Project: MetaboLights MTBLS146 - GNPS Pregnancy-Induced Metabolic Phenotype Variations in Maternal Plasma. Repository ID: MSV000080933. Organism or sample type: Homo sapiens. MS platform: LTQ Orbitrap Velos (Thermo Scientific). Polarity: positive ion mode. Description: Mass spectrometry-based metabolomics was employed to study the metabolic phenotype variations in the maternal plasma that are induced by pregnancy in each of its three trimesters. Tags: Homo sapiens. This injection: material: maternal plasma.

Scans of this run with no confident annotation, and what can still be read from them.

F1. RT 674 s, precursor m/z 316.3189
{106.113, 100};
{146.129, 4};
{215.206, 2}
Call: Tentative composition C19H42NO2+. A better scan would help confirm this. Much of the strong signal is not assigned to this ion.

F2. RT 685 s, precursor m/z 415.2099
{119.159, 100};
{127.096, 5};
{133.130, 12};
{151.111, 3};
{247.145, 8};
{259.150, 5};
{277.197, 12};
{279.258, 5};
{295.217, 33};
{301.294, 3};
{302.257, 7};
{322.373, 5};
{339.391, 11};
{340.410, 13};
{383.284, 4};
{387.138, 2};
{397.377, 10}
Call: Tentative composition C22H32NaO6+. A better scan would help confirm this. Much of the strong signal is not assigned to this ion.

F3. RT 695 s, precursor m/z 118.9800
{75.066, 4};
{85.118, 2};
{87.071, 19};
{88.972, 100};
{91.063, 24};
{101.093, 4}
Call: Reads as inorganic or metal-containing ion. A better scan would help confirm this.

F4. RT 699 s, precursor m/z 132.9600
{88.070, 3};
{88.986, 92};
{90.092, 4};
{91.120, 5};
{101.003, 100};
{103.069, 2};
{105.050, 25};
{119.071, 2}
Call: Reads as inorganic or metal-containing ion. A better scan would help confirm this.

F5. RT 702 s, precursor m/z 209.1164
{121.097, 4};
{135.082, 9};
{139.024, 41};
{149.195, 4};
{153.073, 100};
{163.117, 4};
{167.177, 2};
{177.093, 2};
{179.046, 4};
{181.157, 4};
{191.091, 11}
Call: Tentative composition C12H17O3+. A better scan would help confirm this. Much of the strong signal is not assigned to this ion.

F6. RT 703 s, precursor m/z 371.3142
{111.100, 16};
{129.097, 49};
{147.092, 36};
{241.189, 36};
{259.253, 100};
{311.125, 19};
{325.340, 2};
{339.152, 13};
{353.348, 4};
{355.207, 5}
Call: Tentative composition C22H43O4+. A better scan would help confirm this. Much of the strong signal is not assigned to this ion.

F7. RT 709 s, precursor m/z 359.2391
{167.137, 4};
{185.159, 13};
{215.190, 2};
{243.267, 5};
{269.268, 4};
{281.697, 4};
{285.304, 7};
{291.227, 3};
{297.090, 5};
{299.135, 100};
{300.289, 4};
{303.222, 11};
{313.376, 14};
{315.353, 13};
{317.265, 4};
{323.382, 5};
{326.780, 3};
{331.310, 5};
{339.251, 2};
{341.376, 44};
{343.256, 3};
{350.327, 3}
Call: Reads as siloxane background ion. A better scan would help confirm this.

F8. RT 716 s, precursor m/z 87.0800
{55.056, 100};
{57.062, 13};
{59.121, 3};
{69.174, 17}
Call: Ion C5H11O+, likely [M+H]+ of C5H10O; structure open. Class: Organooxygen compounds. A better scan would help confirm this.
Assigned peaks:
- 55.056 C4H7+ loss of CH4O
Possible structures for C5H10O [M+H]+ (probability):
- Pentanal, CCCCC=O, p=6%
- 2-Pentanone, CCCC(C)=O, p=5%
- Isovaleraldehyde, CC(C)CC=O, p=4%
- other, p=85%

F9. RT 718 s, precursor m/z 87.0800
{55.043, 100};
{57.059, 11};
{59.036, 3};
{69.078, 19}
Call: Tentative composition C5H11O+. A better scan would help confirm this. Much of the strong signal is not assigned to this ion.

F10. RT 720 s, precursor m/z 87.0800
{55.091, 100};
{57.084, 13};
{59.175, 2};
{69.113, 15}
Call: Tentative composition C5H11O+. A better scan would help confirm this. Much of the strong signal is not assigned to this ion.

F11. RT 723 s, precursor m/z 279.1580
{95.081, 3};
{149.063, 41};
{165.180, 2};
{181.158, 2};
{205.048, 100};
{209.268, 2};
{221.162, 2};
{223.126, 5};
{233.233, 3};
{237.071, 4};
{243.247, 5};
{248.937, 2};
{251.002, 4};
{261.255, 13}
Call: Tentative composition C16H23O4+. A better scan would help confirm this. Much of the strong signal is not assigned to this ion.

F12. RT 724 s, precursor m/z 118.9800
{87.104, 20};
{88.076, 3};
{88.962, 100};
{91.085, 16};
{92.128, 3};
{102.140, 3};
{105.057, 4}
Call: Reads as inorganic or metal-containing ion. A better scan would help confirm this.

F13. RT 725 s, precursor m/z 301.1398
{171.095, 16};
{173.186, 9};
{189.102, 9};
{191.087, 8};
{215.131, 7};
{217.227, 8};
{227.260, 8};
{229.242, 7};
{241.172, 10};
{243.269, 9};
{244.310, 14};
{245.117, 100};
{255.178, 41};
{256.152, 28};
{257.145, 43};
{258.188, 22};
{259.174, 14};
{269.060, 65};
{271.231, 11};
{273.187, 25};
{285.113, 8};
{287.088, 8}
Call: Tentative composition C16H22NaO4+. Another ion of the same compound would help confirm this. Much of the strong signal is not assigned to this ion.

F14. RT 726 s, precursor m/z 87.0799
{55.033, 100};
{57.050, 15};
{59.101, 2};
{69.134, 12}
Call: Tentative composition C5H11O+. A better scan would help confirm this. Much of the strong signal is not assigned to this ion.

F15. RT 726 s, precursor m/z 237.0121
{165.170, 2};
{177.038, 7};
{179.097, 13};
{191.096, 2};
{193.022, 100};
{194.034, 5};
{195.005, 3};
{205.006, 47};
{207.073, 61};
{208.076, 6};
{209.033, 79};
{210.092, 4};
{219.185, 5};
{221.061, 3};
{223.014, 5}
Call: Reads as inorganic or metal-containing ion. A better scan would help confirm this.

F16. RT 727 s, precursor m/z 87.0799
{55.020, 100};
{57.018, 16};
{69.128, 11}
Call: Tentative composition C5H11O+. A better scan would help confirm this. Much of the strong signal is not assigned to this ion.

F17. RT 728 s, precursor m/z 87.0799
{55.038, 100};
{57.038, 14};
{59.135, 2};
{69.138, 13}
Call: The ion is C5H11O+. A better scan would help confirm this. Much of the strong signal is not assigned to this ion.

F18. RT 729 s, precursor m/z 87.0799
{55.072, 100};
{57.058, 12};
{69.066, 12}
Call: The ion is C5H11O+. A better scan would help confirm this. Much of the strong signal is not assigned to this ion.

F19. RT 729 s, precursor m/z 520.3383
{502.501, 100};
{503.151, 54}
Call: Tentative composition C26H51NO7P+. A better scan would help confirm this. Much of the strong signal is not assigned to this ion.

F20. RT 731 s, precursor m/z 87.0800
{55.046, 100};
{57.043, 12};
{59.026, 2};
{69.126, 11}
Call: Tentative composition C5H11O+. A better scan would help confirm this. Much of the strong signal is not assigned to this ion.

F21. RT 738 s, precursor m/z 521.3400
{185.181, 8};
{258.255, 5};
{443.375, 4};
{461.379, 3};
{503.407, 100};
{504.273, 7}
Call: Tentative composition C26H51NO7P+. What was isolated is the M+1 isotope of that ion.

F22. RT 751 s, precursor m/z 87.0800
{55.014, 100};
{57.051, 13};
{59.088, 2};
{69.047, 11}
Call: Tentative composition C5H11O+. A better scan would help confirm this. Much of the strong signal is not assigned to this ion.
